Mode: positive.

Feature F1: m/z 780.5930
184.073=195[C5H15NO4P+] 353.306=5 526.328=6 639.537=160 724.527=18[C41H75NO7P+ loss of C4H8] 733.621=129 748.537=5 748.586=19 778.123=8 780.590=999[C45H83NO7P+ (precursor)]
Best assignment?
Best ion formula, uncertain: C45H83NO7P+. Likely class: Glycerophospholipids. RT = 407 s

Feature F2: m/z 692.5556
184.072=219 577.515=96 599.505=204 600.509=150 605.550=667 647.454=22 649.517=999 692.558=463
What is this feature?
Reads as inorganic or metal-containing ion. RT = 384 s

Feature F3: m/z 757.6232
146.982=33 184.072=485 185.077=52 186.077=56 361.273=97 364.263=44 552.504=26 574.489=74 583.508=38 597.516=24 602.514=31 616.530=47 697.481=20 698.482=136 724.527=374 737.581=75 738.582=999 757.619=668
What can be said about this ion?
Ion formula C43H86N2O6P+; adduct and structure open. A better scan would help confirm this. RT = 396 s

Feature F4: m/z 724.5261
335.258=112[C21H35O3+] 337.274=237[C21H37O3+] 339.290=22 388.261=111[C20H39NO4P+] 390.279=63 460.287=21 575.505=999[C37H67O4+ loss of C4H8NO3P] 583.510=172[C39H67O3+ loss of C2H8NO4P] 724.529=762[C41H75NO7P+ (precursor)]
Best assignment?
Ion C41H75NO7P+, likely [M+H]+ of C41H74NO7P; structure open. Likely class: Glycerophospholipids. RT = 386 s

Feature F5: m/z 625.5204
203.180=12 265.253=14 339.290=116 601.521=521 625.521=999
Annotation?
Best ion formula, uncertain: C41H69O4+. RT = 388 s

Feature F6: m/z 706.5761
184.073=167[C5H15NO4P+] 266.284=53[C18H36N+] 279.267=27 311.259=145[C19H35O3+] 313.274=257[C19H37O3+] 337.275=619[C21H37O3+] 364.263=208 388.262=108 390.277=74[C20H41NO4P+] 460.282=21 559.510=205[C37H67O3+ loss of C2H14NO4P] 682.523=32 700.531=999 706.574=425[C39H81NO7P+ (precursor)]
Which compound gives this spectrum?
Best ion formula, uncertain: C39H81NO7P+. Likely class: Glycerophospholipids. RT = 401 s

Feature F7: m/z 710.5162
157.100=22 184.073=397[C5H15NO4P+] 252.263=21 265.255=26 339.285=21 347.251=24 350.247=111 361.274=207[C23H37O3+] 364.262=26 569.490=67[C38H65O3+ loss of C2H8NO4P] 577.517=260[C37H69O4+ loss of C3H4NO3P] 599.508=208 600.509=207 605.552=751[C39H73O4+ loss of CNO3P] 649.520=999[C39H72NO4P+•] 692.561=804 710.512=476[C40H73NO7P+ (precursor)]
Best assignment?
Best ion formula, uncertain: C40H73NO7P+. A better scan would help confirm this. RT = 384 s

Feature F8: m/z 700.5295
266.285=12 279.268=12 311.260=100[C19H35O3+] 313.275=163[C19H37O3+] 337.275=357[C21H37O3+] 364.263=167 388.262=93[C20H39NO4P+] 390.278=56[C20H41NO4P+] 436.282=12 460.283=22[C23H43NO6P+] 484.284=14 559.510=153[C37H67O3+ loss of C2H8NO4P] 613.520=30 633.524=27[C36H74O6P+ loss of C3HNO] 682.518=20[C39H73NO6P+ loss of H2O] 698.316=10 700.530=999[C39H75NO7P+ (precursor)]
Annotation?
A weak lead: PE O-34:3, C39H74NO7P, [M+H]+. RT = 401 s

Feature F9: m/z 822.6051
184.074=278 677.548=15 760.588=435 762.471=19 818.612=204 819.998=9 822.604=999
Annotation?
Best ion formula, uncertain: C47H85NO8P+. RT = 400 s

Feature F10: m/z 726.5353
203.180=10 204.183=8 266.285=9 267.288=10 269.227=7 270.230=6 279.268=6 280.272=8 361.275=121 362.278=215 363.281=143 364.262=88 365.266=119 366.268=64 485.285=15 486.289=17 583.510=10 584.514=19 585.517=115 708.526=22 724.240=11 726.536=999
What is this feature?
Best ion formula, uncertain: C41H75NO7P+. What was isolated is the M+2 isotope of that ion. RT = 398 s

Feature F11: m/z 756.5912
184.073=497[C5H15NO4P+] 337.273=29 585.531=25 603.538=37 604.538=525 615.533=199[C40H71O4+ loss of C3H12NO3P] 726.547=104[C41H77NO7P+ loss of C2H6] 745.556=121 745.624=999 756.589=652[C43H83NO7P+ (precursor)]
What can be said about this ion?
Best ion formula, uncertain: C43H83NO7P+. RT = 409 s

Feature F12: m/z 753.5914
266.285=197[C18H36N+] 279.269=95[C19H35O+] 284.297=22 354.278=26 364.263=373 385.274=999 438.297=20 570.522=105 607.510=74 694.515=151[C38H74NNaO6P+ loss of C3H9N] 730.518=24 748.530=25 753.589=715[C41H83N2NaO6P+ (precursor)]
Best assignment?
A weak lead: SM 36:1;O2, C41H83N2O6P, [M+Na]+. RT = 392 s

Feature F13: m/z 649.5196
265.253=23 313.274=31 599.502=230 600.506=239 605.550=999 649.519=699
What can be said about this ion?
Reads as inorganic or metal-containing ion. RT = 384 s

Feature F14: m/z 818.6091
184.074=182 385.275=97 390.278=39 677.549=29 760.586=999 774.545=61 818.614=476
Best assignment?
Best ion formula, uncertain: C48H85NO7P+. Much of the strong signal is not assigned to this ion. RT = 400 s

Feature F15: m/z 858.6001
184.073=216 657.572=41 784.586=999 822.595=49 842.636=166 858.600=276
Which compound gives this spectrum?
Best ion formula, uncertain: C50H85NO8P+. A better scan would help confirm this. RT = 385 s

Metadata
Species: Rattus norvegicus
Preparation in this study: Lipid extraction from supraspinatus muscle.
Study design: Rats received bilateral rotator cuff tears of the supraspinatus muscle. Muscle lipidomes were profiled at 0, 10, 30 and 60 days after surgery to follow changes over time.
Time: 30 days after surgery
Health: rotator cuff tear
Setting: right shoulder
Material: supraspinatus muscle
Data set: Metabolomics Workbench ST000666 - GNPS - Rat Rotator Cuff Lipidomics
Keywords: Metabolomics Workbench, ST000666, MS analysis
